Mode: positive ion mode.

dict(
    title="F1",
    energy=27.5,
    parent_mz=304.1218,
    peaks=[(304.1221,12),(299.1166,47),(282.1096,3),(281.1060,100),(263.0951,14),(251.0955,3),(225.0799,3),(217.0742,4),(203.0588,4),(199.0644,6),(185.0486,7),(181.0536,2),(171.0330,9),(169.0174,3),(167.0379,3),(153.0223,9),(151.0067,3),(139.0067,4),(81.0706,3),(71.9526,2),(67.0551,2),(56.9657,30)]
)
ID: Likely calcium adduct ion: CaC15H22NO3+. Confidence 0.71.

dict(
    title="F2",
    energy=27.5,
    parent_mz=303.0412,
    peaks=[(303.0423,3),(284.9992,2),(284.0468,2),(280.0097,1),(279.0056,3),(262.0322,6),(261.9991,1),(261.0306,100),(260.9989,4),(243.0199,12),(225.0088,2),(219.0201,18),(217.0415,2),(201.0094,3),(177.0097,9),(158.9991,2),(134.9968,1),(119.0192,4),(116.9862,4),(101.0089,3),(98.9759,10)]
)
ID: Precursor loses C2H2O to 261.0306, C2H4O2 to 243.0199. Ranked ion formulas (unconfirmed): C12H12N2NaO4S+, score 0.14.

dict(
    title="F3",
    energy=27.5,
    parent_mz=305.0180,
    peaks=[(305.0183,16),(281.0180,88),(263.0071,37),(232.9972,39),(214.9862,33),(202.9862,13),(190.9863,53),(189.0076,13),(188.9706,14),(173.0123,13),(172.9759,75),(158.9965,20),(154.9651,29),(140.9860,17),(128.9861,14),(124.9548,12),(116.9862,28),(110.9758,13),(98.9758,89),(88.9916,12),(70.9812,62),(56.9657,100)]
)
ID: Likely calcium adduct ion: CaC9H13O9+. Confidence 0.79.

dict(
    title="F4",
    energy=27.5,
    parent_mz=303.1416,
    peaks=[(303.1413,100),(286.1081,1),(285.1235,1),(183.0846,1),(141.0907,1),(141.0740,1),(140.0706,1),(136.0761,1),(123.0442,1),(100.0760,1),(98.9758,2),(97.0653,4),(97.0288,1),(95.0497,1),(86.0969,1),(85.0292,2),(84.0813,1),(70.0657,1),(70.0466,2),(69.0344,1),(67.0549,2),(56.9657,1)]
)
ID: By mass alone: 140.0706 C7H10NO2+, 136.0761 C8H10NO+, 123.0442 C7H7O2+, 100.0760 C5H10NO+, 97.0653 C6H9O+, 97.0288 C5H5O2+, 95.0497 C6H7O+, 86.0969 C5H12N+, 85.0292 C4H5O2+, 84.0813 C5H10N+, 70.0657 C4H8N+, 67.0549 C5H7+. Often a marker: 136.0761 (tyrosine immonium), 86.0969 (leucine or isoleucine immonium), 84.0813 (lysine or pipecolate immonium); isomers are possible.

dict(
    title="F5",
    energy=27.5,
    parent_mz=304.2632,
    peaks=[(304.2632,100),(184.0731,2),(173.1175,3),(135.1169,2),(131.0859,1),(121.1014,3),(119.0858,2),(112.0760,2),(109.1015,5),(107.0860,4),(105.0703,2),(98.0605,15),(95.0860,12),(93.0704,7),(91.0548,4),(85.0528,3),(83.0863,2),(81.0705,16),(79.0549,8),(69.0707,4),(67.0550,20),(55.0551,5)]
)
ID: Ion formula probably C20H34NO+. Confidence 0.78.
Fragment ions: m/z 304.2632 C20H34NO+ (precursor); m/z 135.1169 C10H15+; m/z 131.0859 C10H11+; m/z 121.1014 C9H13+; m/z 119.0858 C9H11+; m/z 112.0760 C6H10NO+; m/z 109.1015 C8H13+; m/z 107.0860 C8H11+; m/z 105.0703 C8H9+; m/z 98.0605 C5H8NO+; m/z 95.0860 C7H11+; m/z 93.0704 C7H9+; m/z 91.0548 C7H7+; m/z 83.0863 C6H11+; m/z 81.0705 C6H9+; m/z 79.0549 C6H7+; m/z 69.0707 C5H9+; m/z 67.0550 C5H7+; m/z 55.0551 C4H7+

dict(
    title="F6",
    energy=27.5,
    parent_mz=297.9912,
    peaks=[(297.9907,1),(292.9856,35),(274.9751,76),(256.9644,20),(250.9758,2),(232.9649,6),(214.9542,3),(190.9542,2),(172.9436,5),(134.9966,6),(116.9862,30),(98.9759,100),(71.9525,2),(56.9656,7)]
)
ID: Likely inorganic or metal-containing ion. Confidence 0.80.

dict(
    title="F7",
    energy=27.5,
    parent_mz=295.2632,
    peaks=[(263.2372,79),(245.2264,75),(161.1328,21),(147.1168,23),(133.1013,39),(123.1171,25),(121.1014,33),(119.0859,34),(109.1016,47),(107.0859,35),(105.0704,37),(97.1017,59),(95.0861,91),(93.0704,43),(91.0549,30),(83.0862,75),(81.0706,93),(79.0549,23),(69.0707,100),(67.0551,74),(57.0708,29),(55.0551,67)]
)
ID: A weak lead: FA 18:1;O methyl ester, C19H36O3, [M+H-H2O]+. Confidence 0.66.
Fragment ions: m/z 263.2372 C18H31O+; m/z 245.2264 C18H29+; m/z 161.1328 C12H17+; m/z 147.1168 C11H15+; m/z 133.1013 C10H13+; m/z 123.1171 C9H15+; m/z 121.1014 C9H13+; m/z 119.0859 C9H11+; m/z 109.1016 C8H13+; m/z 107.0859 C8H11+; m/z 105.0704 C8H9+; m/z 97.1017 C7H13+; m/z 95.0861 C7H11+; m/z 93.0704 C7H9+; m/z 91.0549 C7H7+; m/z 83.0862 C6H11+; m/z 81.0706 C6H9+; m/z 79.0549 C6H7+; m/z 69.0707 C5H9+; m/z 67.0551 C5H7+; m/z 57.0708 C4H9+; m/z 55.0551 C4H7+

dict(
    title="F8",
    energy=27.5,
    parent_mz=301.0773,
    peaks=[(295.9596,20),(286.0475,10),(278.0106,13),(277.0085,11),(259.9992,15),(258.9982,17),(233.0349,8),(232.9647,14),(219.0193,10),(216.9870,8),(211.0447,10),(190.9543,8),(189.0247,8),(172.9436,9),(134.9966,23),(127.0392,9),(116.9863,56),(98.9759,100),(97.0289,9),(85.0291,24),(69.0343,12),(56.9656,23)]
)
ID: By mass alone: 97.0289 C5H5O2+, 85.0291 C4H5O2+.

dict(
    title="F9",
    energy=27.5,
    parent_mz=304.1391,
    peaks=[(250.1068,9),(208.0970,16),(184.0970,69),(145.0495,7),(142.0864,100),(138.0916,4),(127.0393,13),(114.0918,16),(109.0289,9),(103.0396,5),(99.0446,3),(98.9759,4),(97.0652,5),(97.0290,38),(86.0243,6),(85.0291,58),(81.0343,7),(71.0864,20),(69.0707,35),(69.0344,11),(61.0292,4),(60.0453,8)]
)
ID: C13H22NO7+; most likely C13H21NO7 as [M+H]+. No structure assigned. Confidence 0.81.
Fragment ions: m/z 208.0970 C11H14NO3+; m/z 184.0970 C9H14NO3+; m/z 145.0495 C6H9O4+; m/z 142.0864 C7H12NO2+; m/z 127.0393 C6H7O3+; m/z 114.0918 C6H12NO+; m/z 109.0289 C6H5O2+; m/z 103.0396 C4H7O3+; m/z 97.0652 C6H9O+; m/z 97.0290 C5H5O2+; m/z 86.0243 C3H4NO2+; m/z 85.0291 C4H5O2+; m/z 81.0343 C5H5O+; m/z 71.0864 C5H11+; m/z 69.0707 C5H9+; m/z 69.0344 C4H5O+; m/z 60.0453 C2H6NO+

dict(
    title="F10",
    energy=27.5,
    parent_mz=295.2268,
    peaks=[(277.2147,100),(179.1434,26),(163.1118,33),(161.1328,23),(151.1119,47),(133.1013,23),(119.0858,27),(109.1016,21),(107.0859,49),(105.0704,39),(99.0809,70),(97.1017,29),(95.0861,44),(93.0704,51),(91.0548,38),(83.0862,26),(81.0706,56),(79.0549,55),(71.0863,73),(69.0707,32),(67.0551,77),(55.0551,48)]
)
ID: The ion is C18H31O3+. Confidence 1.00.
Fragment ions: m/z 179.1434 C12H19O+; m/z 163.1118 C11H15O+; m/z 161.1328 C12H17+; m/z 151.1119 C10H15O+; m/z 133.1013 C10H13+; m/z 119.0858 C9H11+; m/z 109.1016 C8H13+; m/z 107.0859 C8H11+; m/z 105.0704 C8H9+; m/z 99.0809 C6H11O+; m/z 97.1017 C7H13+; m/z 95.0861 C7H11+; m/z 93.0704 C7H9+; m/z 91.0548 C7H7+; m/z 83.0862 C6H11+; m/z 81.0706 C6H9+; m/z 79.0549 C6H7+; m/z 71.0863 C5H11+; m/z 69.0707 C5H9+; m/z 67.0551 C5H7+; m/z 55.0551 C4H7+

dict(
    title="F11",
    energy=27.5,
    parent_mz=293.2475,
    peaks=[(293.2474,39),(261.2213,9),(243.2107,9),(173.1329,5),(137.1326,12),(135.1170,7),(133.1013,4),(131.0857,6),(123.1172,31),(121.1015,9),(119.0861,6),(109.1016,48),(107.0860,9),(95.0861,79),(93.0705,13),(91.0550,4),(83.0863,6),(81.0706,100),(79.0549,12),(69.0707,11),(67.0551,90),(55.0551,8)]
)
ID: A weak lead: FA 18:3 methyl ester, C19H32O2, [M+H]+. Confidence 0.59.
Fragment ions: m/z 293.2474 C19H33O2+ (precursor); m/z 261.2213 C18H29O+; m/z 243.2107 C18H27+; m/z 137.1326 C10H17+; m/z 135.1170 C10H15+; m/z 133.1013 C10H13+; m/z 131.0857 C10H11+; m/z 123.1172 C9H15+; m/z 121.1015 C9H13+; m/z 119.0861 C9H11+; m/z 109.1016 C8H13+; m/z 107.0860 C8H11+; m/z 95.0861 C7H11+; m/z 93.0705 C7H9+; m/z 91.0550 C7H7+; m/z 83.0863 C6H11+; m/z 81.0706 C6H9+; m/z 79.0549 C6H7+; m/z 69.0707 C5H9+; m/z 67.0551 C5H7+; m/z 55.0551 C4H7+

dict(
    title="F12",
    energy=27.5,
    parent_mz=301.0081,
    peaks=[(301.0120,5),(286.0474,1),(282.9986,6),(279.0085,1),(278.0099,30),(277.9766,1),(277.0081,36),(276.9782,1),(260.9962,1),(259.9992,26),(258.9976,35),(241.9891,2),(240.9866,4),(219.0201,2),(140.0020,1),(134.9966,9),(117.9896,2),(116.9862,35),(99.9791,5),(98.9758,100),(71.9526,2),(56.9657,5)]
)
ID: Likely calcium adduct ion: CaC13H11NO3S+. Confidence 0.52.

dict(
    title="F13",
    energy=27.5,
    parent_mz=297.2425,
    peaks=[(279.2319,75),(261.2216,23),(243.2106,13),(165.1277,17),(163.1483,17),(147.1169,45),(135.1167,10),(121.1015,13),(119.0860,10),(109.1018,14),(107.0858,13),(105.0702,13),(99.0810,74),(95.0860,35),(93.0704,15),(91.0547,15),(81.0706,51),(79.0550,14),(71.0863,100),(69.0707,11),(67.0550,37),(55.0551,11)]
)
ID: A weak lead: FA 18:2;O, C18H32O3, [M+H]+. Confidence 0.59.
Fragment ions: m/z 279.2319 C18H31O2+; m/z 261.2216 C18H29O+; m/z 243.2106 C18H27+; m/z 165.1277 C11H17O+; m/z 163.1483 C12H19+; m/z 147.1169 C11H15+; m/z 135.1167 C10H15+; m/z 121.1015 C9H13+; m/z 119.0860 C9H11+; m/z 109.1018 C8H13+; m/z 107.0858 C8H11+; m/z 105.0702 C8H9+; m/z 99.0810 C6H11O+; m/z 95.0860 C7H11+; m/z 93.0704 C7H9+; m/z 91.0547 C7H7+; m/z 81.0706 C6H9+; m/z 79.0550 C6H7+; m/z 71.0863 C5H11+; m/z 69.0707 C5H9+; m/z 67.0550 C5H7+; m/z 55.0551 C4H7+

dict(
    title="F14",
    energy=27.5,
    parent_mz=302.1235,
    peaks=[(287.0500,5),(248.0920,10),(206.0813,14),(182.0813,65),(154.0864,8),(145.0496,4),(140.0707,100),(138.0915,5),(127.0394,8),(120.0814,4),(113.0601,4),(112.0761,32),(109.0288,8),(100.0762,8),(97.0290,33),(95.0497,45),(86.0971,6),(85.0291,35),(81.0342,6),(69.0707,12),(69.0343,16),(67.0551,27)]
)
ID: C13H20NO7+; most likely C13H19NO7 as [M+H]+. No structure assigned. Confidence 0.86.
Fragment ions: m/z 248.0920 C13H14NO4+; m/z 206.0813 C11H12NO3+; m/z 182.0813 C9H12NO3+; m/z 154.0864 C8H12NO2+; m/z 145.0496 C6H9O4+; m/z 140.0707 C7H10NO2+; m/z 138.0915 C8H12NO+; m/z 127.0394 C6H7O3+; m/z 113.0601 C6H9O2+; m/z 112.0761 C6H10NO+; m/z 109.0288 C6H5O2+; m/z 100.0762 C5H10NO+; m/z 97.0290 C5H5O2+; m/z 95.0497 C6H7O+; m/z 86.0971 C5H12N+; m/z 85.0291 C4H5O2+; m/z 81.0342 C5H5O+; m/z 69.0707 C5H9+; m/z 69.0343 C4H5O+; m/z 67.0551 C5H7+
Structure candidates for C13H19NO7 [M+H]+, most likely first: CCC1=C(C)C(=O)N(C2OC(CO)C(O)C(O)C2O)C1=O: 39%; something else: 61%

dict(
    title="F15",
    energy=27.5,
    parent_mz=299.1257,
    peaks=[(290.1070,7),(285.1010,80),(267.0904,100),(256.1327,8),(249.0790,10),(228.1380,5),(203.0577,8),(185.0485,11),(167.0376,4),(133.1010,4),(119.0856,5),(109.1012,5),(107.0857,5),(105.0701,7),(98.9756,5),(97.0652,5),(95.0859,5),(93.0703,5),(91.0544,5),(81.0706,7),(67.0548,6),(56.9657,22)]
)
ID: By mass alone: 107.0857 C8H11+, 105.0701 C8H9+, 97.0652 C6H9O+, 95.0859 C7H11+, 93.0703 C7H9+, 81.0706 C6H9+, 67.0548 C5H7+.

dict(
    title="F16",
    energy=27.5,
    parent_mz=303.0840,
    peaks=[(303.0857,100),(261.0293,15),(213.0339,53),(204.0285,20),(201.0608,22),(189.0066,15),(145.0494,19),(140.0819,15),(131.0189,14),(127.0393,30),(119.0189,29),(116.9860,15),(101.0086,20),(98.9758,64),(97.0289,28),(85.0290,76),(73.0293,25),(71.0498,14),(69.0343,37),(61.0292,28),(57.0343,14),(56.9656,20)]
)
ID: By mass alone: 140.0819 C6H10N3O+, 127.0393 C6H7O3+, 97.0289 C5H5O2+, 85.0290 C4H5O2+, 71.0498 C4H7O+.

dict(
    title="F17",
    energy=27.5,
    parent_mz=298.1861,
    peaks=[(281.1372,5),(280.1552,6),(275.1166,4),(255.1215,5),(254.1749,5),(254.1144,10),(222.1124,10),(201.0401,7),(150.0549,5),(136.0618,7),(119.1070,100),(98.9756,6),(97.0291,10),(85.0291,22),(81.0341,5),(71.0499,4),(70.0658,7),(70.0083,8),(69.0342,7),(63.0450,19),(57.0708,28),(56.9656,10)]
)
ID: Ion formula probably C12H28NO7+. Confidence 0.81.
Fragment ions: m/z 150.0549 C8H8NO2+; m/z 136.0618 C4H10NO4+; m/z 119.1070 C6H15O2+; m/z 97.0291 C5H5O2+; m/z 85.0291 C4H5O2+; m/z 81.0341 C5H5O+; m/z 71.0499 C4H7O+; m/z 70.0658 C4H8N+; m/z 69.0342 C4H5O+; m/z 63.0450 C2H7O2+; m/z 57.0708 C4H9+

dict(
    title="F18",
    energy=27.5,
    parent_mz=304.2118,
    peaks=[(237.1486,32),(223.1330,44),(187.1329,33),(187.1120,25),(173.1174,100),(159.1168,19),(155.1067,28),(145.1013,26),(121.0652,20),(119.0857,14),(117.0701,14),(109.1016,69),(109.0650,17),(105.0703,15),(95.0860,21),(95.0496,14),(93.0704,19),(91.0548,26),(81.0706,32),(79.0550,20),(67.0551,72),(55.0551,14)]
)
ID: C15H30NO5+; most likely C15H26O5 as [M+NH4]+. No structure assigned. Confidence 0.87.
Fragment ions: m/z 237.1486 C14H21O3+; m/z 223.1330 C13H19O3+; m/z 187.1329 C10H19O3+; m/z 187.1120 C13H15O+; m/z 173.1174 C9H17O3+; m/z 159.1168 C12H15+; m/z 155.1067 C9H15O2+; m/z 145.1013 C11H13+; m/z 121.0652 C8H9O+; m/z 119.0857 C9H11+; m/z 117.0701 C9H9+; m/z 109.1016 C8H13+; m/z 109.0650 C7H9O+; m/z 105.0703 C8H9+; m/z 95.0860 C7H11+; m/z 95.0496 C6H7O+; m/z 93.0704 C7H9+; m/z 91.0548 C7H7+; m/z 81.0706 C6H9+; m/z 79.0550 C6H7+; m/z 67.0551 C5H7+; m/z 55.0551 C4H7+

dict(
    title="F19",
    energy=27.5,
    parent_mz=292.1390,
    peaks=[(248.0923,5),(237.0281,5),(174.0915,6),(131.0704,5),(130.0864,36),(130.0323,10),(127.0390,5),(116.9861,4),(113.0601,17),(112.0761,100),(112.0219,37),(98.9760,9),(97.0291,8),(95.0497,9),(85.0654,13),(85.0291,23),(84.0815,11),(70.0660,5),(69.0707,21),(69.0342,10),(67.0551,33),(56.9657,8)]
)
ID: Precursor loses C6H10O5 to 130.0864, C6H12O6 to 112.0761. By mass alone: 130.0864 C6H12NO2+, 113.0601 C6H9O2+, 112.0761 C6H10NO+, 97.0291 C5H5O2+, 95.0497 C6H7O+, 85.0654 C5H9O+, 85.0291 C4H5O2+, 84.0815 C5H10N+, 69.0342 C4H5O+.

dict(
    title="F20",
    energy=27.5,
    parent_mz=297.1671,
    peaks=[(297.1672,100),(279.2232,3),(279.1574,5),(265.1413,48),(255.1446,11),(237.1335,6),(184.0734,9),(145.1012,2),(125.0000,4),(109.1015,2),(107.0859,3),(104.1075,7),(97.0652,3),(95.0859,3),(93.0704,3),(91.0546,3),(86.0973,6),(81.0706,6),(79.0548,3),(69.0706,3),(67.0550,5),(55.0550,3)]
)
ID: Precursor loses H2O to 279.1574, CH4O to 265.1413. By mass alone: 107.0859 C8H11+, 104.1075 C5H14NO+, 97.0652 C6H9O+, 95.0859 C7H11+, 93.0704 C7H9+, 91.0546 C7H7+, 81.0706 C6H9+, 79.0548 C6H7+. Often a marker: 104.1075 (choline); isomers are possible.

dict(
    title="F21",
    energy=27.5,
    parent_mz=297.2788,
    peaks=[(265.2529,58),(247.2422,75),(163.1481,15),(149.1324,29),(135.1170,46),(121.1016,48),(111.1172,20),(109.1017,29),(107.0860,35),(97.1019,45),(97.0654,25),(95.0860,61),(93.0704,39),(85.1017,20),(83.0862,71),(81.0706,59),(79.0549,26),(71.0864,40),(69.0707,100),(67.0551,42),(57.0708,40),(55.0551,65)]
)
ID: A weak lead: FA 18:1 methyl ester, C19H36O2, [M+H]+. Confidence 0.65.
Fragment ions: m/z 265.2529 C18H33O+; m/z 247.2422 C18H31+; m/z 163.1481 C12H19+; m/z 149.1324 C11H17+; m/z 135.1170 C10H15+; m/z 121.1016 C9H13+; m/z 111.1172 C8H15+; m/z 109.1017 C8H13+; m/z 107.0860 C8H11+; m/z 97.1019 C7H13+; m/z 97.0654 C6H9O+; m/z 95.0860 C7H11+; m/z 93.0704 C7H9+; m/z 85.1017 C6H13+; m/z 83.0862 C6H11+; m/z 81.0706 C6H9+; m/z 79.0549 C6H7+; m/z 71.0864 C5H11+; m/z 69.0707 C5H9+; m/z 67.0551 C5H7+; m/z 57.0708 C4H9+; m/z 55.0551 C4H7+

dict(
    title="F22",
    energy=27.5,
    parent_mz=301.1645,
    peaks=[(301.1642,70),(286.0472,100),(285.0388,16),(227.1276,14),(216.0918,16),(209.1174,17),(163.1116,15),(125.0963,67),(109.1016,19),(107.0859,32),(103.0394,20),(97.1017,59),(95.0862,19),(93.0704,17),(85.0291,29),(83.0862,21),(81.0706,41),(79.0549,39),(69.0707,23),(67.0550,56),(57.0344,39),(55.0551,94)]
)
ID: The ion is C15H25O6+. Confidence 0.98.
Fragment ions: m/z 301.1642 C15H25O6+ (precursor); m/z 227.1276 C12H19O4+; m/z 209.1174 C12H17O3+; m/z 163.1116 C11H15O+; m/z 125.0963 C8H13O+; m/z 109.1016 C8H13+; m/z 107.0859 C8H11+; m/z 103.0394 C4H7O3+; m/z 97.1017 C7H13+; m/z 95.0862 C7H11+; m/z 93.0704 C7H9+; m/z 85.0291 C4H5O2+; m/z 83.0862 C6H11+; m/z 81.0706 C6H9+; m/z 79.0549 C6H7+; m/z 69.0707 C5H9+; m/z 67.0550 C5H7+; m/z 57.0344 C3H5O+; m/z 55.0551 C4H7+

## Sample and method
Organism listed for the study: Boehmeria nivea
Acquired on: Q Exactive
Study: Reference metabolome of Boehmeria nivea, several tissues, redundant spectra removed
